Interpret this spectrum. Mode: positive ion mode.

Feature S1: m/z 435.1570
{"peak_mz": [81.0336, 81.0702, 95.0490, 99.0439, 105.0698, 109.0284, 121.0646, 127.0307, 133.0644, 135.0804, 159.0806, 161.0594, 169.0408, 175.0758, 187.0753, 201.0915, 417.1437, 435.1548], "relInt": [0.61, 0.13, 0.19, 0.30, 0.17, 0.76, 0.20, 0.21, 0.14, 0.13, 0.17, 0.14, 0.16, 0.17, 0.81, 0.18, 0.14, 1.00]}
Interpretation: Small ions: 135.0804 C9H11O+, 121.0646 C8H9O+, 109.0284 C6H5O2+, 105.0698 C8H9+, 99.0439 C5H7O2+, 95.0490 C6H7O+, 81.0702 C6H9+, 81.0336 C5H5O+. No confident formula. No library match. tR 8.1 min.

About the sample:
Source given for the study: environmental samples
Acquired on: Q Exactive
Preparation in this study: PPL solid-phase extraction of seawater DOM acidified to different pH; non-targeted LC-MS/MS on Q Exactive.
Material: seawater dissolved organic matter
Extract: PPL solid-phase extraction at pH 6
Treatment: sample pH 6 before extraction
Setting: coastal pier, seawater
Dataset: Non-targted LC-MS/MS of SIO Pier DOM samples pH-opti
Tags: DOM, non-targted metabolomics, San Diego, Ocean
